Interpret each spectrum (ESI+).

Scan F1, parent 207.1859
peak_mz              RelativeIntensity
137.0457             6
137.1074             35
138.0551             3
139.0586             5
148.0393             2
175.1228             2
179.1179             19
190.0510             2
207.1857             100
Best ion formula, uncertain: C13H23N2+. Observed at 6.0 min.
Peak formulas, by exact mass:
  137.1074 C8H13N2+ (C5H10 lost)
  207.1857 C13H23N2+ precursor

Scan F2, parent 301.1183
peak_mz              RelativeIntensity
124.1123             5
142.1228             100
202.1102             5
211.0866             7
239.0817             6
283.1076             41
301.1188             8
Ion formula C16H17N2O4+; adduct and structure open. Observed at 6.0 min.

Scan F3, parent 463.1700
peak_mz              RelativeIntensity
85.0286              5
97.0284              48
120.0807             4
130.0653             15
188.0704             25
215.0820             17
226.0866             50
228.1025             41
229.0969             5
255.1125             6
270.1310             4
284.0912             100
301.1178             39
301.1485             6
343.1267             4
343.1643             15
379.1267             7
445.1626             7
Losses from the precursor: C6H10O5 to 301.1178. Small ions: 130.0653 C9H8N+, 85.0286 C4H5O2+. Formula candidates: C22H27N2O9+ (score 0.25, explains 95%). Observed at 6.0 min.

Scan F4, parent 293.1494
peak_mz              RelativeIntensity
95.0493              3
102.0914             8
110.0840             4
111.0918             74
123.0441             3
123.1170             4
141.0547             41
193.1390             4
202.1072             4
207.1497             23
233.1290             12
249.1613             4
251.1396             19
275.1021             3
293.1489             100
Best ion formula, uncertain: C15H21N2O4+. The call may need more than this one scan. Observed at 6.0 min.
Peak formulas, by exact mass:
  95.0493 C6H7O+
  102.0914 C5H12NO+
  111.0918 C6H11N2+
  123.0441 C7H7O2+
  123.1170 C9H15+
  141.0547 C7H9O3+
  202.1072 C9H16NO4+ (C6H5N lost)
  207.1497 C12H19N2O+ (C3H2O3 lost)
  233.1290 C13H17N2O2+ (C2H4O2 lost)
  249.1613 C14H21N2O2+ (CO2 lost)
  251.1396 C13H19N2O3+ (C2H2O lost)
  293.1489 C15H21N2O4+ precursor

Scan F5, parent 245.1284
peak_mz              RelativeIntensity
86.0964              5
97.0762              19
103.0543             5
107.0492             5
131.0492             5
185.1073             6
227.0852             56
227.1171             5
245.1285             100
Best ion formula, uncertain: C14H17N2O2+. Observed at 6.0 min.

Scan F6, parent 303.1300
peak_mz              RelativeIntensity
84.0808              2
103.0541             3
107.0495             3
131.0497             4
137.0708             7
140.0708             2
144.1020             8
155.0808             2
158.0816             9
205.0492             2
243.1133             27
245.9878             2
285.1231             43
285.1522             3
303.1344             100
Small ions: 158.0816 C7H12NO3+, 107.0495 C7H7O+, 103.0541 C8H7+, 84.0808 C5H10N+. Observed at 6.1 min.

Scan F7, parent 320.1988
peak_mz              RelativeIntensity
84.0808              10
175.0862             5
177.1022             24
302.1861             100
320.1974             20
Formula candidates: C17H26N3O3+ (score 0.53, explains 80%). If right, neutral C17H25N3O3, [M+H]+. Assuming C17H26N3O3+: fragments: 302.1861 C17H24N3O2+, 177.1022 C10H13N2O+, 175.0862 C10H11N2O+, 84.0808 C5H10N+. Observed at 6.2 min.

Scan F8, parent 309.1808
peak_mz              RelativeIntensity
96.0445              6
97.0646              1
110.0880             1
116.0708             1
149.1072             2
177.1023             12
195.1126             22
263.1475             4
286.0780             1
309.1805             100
Best ion formula, uncertain: C16H25N2O4+. Observed at 6.2 min.
Peak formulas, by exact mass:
  96.0445 C5H6NO+
  97.0646 C6H9O+
  116.0708 C5H10NO2+
  149.1072 C9H13N2+
  177.1023 C10H13N2O+
  195.1126 C10H15N2O2+
  309.1805 C16H25N2O4+ precursor

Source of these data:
Organism: Fusarium culmorum and Serratia plymuthica
Instrument: Q-Exactive
Preparation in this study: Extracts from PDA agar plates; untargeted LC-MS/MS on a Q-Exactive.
Treatment: co-culture interaction zone
Medium: PDA agar
Dataset: Fusarium - Serratia Interaction
Repository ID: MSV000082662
